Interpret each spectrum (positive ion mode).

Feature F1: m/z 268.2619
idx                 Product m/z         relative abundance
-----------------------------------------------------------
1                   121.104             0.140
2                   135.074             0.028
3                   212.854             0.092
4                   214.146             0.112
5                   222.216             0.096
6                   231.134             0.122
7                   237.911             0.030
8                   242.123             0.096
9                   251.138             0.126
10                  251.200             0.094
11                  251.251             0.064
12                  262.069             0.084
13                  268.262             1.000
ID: Ion formula probably C17H34NO+. A better scan would help confirm this. RT 5.2 min.

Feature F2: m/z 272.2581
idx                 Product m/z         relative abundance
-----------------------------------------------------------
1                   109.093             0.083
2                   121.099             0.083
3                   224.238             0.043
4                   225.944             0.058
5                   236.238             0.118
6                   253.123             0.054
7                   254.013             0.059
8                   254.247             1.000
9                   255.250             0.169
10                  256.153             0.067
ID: Ion C16H34NO2+, likely [M+H]+ of C16H33NO2; structure open. A better scan would help confirm this. Confidence 0.92. RT 5.0 min.
Assigned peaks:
- 254.247 C16H32NO+ loss of H2O
- 236.238 C16H30N+ loss of 2 H2O
- 224.238 C15H30N+ loss of CH4O2

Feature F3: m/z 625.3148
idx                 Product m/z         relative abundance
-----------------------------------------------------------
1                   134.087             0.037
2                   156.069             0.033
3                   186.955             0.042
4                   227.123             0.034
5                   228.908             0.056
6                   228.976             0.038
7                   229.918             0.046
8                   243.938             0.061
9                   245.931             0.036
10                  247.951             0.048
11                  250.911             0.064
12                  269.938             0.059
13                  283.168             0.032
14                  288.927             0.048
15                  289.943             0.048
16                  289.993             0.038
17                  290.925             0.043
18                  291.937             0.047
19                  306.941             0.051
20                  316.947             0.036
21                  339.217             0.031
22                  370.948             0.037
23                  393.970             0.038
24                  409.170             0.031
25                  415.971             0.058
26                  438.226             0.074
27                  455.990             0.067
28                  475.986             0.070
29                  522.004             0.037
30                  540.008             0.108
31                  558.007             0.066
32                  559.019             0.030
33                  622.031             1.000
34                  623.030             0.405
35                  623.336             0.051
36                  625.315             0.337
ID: Ion formula probably C30H50NaO12+. A better scan would help confirm this. Much of the strong signal is not assigned to this ion. RT 5.3 min.

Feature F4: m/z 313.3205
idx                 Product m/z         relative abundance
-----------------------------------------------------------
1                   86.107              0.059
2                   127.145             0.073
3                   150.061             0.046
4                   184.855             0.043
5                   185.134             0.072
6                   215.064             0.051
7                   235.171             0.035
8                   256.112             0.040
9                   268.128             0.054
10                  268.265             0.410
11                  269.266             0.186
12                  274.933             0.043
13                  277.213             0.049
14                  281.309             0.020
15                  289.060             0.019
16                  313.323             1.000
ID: The ion is C19H41N2O+. A better scan would help confirm this. RT 5.3 min.

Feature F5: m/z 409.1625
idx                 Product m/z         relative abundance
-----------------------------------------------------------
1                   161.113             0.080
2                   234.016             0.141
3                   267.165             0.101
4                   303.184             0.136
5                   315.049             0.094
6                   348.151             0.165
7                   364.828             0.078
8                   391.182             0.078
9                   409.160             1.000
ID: Ion formula probably C22H26NaO6+. A better scan would help confirm this. RT 5.0 min.

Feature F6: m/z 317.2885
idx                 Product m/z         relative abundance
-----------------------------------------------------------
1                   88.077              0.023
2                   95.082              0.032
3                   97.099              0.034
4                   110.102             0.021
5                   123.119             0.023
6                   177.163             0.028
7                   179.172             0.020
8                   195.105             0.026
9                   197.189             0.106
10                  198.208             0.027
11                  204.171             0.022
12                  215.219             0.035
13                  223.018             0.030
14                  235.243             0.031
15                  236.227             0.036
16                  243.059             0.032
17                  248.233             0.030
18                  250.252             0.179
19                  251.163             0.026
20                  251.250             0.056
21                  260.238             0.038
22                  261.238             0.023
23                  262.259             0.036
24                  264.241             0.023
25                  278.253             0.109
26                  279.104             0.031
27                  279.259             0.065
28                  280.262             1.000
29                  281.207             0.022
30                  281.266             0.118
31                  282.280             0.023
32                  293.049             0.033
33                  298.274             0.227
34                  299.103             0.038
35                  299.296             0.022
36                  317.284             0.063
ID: Ion formula probably C18H38NO3+. The selected precursor is its M+1 isotope peak. Confidence 0.87. RT 4.9 min.

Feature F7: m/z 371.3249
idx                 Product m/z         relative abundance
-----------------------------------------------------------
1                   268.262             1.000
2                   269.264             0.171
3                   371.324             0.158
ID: Ion formula probably C21H43N2O3+. Confidence 0.77. RT 5.3 min.
Assigned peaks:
- 371.324 C21H43N2O3+ (precursor)
- 268.262 C17H34NO+

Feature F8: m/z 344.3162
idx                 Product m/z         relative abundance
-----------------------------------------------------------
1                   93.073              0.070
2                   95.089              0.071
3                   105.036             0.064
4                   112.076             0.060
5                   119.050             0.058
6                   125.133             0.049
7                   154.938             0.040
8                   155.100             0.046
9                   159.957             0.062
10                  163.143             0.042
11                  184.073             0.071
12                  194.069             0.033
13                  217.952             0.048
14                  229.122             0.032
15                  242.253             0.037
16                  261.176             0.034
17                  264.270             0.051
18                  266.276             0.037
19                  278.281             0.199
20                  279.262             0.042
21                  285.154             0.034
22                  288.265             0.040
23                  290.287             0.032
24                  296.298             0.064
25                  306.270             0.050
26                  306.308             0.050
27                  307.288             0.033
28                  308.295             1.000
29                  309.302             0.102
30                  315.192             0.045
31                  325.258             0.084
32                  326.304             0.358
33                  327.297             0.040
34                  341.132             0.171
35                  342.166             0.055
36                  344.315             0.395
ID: Ion C20H42NO3+, likely [M+H]+ of C20H41NO3; structure open. Confidence 0.84. RT 5.4 min.
Assigned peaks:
- 344.315 C20H42NO3+ (precursor)
- 326.304 C20H40NO2+ loss of H2O
- 308.295 C20H38NO+ loss of 2 H2O
- 264.270 C18H34N+ loss of C2H8O3
- 125.133 C9H17+
- 112.076 C6H10NO+

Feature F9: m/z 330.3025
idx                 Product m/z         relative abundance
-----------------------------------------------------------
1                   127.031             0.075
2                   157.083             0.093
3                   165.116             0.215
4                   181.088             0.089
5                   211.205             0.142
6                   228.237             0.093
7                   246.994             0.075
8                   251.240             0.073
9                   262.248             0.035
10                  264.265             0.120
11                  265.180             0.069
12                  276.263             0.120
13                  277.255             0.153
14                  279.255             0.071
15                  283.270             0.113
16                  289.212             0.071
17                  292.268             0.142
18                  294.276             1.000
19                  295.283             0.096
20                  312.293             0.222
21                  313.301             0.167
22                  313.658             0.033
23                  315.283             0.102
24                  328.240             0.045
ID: The ion is C19H40NO3+. A better scan would help confirm this. Much of the strong signal is not assigned to this ion. RT 5.2 min.

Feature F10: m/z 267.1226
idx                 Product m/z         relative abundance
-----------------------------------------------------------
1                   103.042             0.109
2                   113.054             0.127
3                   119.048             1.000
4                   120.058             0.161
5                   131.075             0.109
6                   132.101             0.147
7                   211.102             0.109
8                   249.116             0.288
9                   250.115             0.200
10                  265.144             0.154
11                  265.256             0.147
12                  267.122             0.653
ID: The ion is C14H19O5+. A better scan would help confirm this. RT 5.1 min.

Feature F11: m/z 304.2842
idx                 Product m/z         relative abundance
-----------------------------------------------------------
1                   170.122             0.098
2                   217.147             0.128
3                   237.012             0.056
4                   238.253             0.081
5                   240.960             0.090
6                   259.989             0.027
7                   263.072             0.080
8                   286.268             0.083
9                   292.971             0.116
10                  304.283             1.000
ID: Ion formula probably C17H38NO3+. A better scan would help confirm this. RT 5.1 min.

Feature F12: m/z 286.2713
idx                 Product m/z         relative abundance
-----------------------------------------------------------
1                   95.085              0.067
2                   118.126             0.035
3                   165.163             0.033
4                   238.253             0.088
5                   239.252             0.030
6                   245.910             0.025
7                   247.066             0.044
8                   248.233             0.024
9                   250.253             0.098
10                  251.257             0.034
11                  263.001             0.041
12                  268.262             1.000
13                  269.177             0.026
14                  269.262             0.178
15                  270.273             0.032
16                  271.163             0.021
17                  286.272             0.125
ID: Ion C17H36NO2+, likely [M+H]+ of C17H35NO2; structure open. A better scan would help confirm this. Confidence 0.89. RT 5.2 min.
Assigned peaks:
- 286.272 C17H36NO2+ (precursor)
- 268.262 C17H34NO+ loss of H2O
- 250.253 C17H32N+ loss of 2 H2O
- 238.253 C16H32N+ loss of CH4O2
- 95.085 C7H11+

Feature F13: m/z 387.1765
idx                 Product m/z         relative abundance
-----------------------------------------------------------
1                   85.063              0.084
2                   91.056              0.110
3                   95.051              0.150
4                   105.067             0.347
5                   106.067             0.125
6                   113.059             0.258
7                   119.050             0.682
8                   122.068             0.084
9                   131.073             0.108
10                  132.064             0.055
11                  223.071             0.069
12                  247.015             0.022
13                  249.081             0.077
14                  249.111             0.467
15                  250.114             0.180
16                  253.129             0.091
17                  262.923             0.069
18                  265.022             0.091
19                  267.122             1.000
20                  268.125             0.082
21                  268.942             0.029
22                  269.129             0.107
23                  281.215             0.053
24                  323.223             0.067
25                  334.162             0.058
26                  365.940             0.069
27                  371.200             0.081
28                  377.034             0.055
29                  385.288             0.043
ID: Ion formula probably C22H27O6+. A better scan would help confirm this. RT 5.1 min.

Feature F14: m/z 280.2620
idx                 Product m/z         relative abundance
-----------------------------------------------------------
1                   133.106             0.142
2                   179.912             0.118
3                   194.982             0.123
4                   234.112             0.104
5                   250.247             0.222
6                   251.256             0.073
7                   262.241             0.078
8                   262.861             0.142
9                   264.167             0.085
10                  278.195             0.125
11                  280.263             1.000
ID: Ion formula probably C18H34NO+. A better scan would help confirm this. RT 4.9 min.

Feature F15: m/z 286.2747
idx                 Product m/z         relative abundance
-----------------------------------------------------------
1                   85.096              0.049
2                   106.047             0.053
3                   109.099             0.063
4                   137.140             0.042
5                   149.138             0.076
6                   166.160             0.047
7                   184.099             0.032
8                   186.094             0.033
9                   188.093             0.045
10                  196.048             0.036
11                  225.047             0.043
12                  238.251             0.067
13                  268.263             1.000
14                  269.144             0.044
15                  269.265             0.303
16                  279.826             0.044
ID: Ion C17H36NO2+, likely [M+H]+ of C17H35NO2; structure open. A better scan would help confirm this. Confidence 0.90. RT 5.2 min.
Assigned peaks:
- 268.263 C17H34NO+ loss of H2O

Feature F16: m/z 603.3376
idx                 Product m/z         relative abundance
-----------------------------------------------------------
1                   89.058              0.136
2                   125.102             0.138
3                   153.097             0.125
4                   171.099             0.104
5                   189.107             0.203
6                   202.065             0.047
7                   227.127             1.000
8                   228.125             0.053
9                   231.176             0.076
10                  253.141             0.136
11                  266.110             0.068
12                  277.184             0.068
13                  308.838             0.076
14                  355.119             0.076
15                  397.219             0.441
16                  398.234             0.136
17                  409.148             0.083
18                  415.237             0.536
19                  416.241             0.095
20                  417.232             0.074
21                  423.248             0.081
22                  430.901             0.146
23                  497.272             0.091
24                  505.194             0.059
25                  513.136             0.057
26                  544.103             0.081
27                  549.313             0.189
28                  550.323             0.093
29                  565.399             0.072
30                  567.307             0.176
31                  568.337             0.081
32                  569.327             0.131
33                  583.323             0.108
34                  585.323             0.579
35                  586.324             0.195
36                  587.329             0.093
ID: Ion formula probably C30H51O12+. A better scan would help confirm this. RT 5.3 min.

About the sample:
Source: Homo sapiens
Acquired on: maXis
Preparation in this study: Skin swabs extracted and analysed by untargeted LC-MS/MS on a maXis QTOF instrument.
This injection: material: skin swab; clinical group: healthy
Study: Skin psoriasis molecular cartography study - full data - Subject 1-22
Keywords: Skin, Psoriasis
